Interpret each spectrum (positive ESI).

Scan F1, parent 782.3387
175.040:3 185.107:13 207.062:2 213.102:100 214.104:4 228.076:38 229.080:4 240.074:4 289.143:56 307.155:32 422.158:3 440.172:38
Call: Peaks explained: 440.172 C25H22N5O3+, 289.143 C17H21O4+, 228.076 C12H10N3O2+, 213.102 C13H13N2O+. Ion formula probably C42H48N5O10+. Estimated probability 0.61. Observed at 467 s.

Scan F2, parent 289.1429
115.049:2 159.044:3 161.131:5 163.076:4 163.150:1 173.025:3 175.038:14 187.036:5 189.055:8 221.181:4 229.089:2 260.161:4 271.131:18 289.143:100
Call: Peaks explained: 189.055 C11H9O3+, 175.038 C10H7O3+, 163.076 C10H11O2+, 159.044 C10H7O2+. Ion formula probably C17H21O4+. Observed at 469 s.

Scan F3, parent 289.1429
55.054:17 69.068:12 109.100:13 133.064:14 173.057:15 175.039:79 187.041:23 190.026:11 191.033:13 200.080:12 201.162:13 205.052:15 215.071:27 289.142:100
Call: Assigned ions: 215.071 C13H11O3+, 191.033 C10H7O4+, 175.039 C10H7O3+, 133.064 C9H9O+, 109.100 C8H13+, 55.054 C4H7+. Likely formula C17H20O4 ([M+H]+, ion C17H21O4+). Estimated probability 0.71. Observed at 469 s.
Chance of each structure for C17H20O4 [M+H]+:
CC(C)=CCCC1(C)C=Cc2c(ccc(C(=O)O)c2O)O1, p=32%
celaphanol A, CC1(C)CCCC2(C)C1=C(O)C(=O)c1cc(O)c(O)cc12, p=21%
none of these, p=47%

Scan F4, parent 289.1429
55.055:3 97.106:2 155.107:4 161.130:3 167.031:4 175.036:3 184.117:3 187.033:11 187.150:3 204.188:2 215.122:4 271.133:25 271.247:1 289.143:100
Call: Losses from the precursor: H2O to 271.133. Assigned ions: 271.133 C17H19O3+, 155.107 C9H15O2+. Ion formula probably C17H21O4+. Estimated probability 0.88. Observed at 471 s.

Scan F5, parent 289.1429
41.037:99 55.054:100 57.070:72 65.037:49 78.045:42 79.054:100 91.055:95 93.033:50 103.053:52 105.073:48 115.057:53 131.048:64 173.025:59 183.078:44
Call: Main product ions: 79.054 C6H7+, 57.070 C4H9+, 55.054 C4H7+. The ion is C17H21O4+. Observed at 471 s.

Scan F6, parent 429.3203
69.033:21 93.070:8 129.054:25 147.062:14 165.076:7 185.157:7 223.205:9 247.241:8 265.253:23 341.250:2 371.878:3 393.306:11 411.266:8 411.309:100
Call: Losses from the precursor: H2O to 411.309. Peaks explained: 265.253 C18H33O+, 247.241 C18H31+, 223.205 C15H27O+, 129.054 C6H9O3+, 93.070 C7H9+, 69.033 C4H5O+. Ion formula probably C24H45O6+. Observed at 473 s.

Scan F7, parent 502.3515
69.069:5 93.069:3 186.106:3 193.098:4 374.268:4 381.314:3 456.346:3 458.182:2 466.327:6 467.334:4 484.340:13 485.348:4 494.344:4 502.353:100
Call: Losses from the precursor: H2O to 484.340, CH2O2 to 456.346. Ion formula probably C30H48NO5+. A better scan would help confirm this. Observed at 473 s.

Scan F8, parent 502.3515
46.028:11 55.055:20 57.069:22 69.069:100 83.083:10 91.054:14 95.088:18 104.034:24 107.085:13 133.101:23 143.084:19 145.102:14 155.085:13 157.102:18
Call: Ion formula probably C30H48NO5+. A better scan would help confirm this. Estimated probability 0.71. Observed at 474 s.

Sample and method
Species: Penicillium atrosanguineum
Mass spectrometer: 6545 Q-TOF LC/MS
Preparation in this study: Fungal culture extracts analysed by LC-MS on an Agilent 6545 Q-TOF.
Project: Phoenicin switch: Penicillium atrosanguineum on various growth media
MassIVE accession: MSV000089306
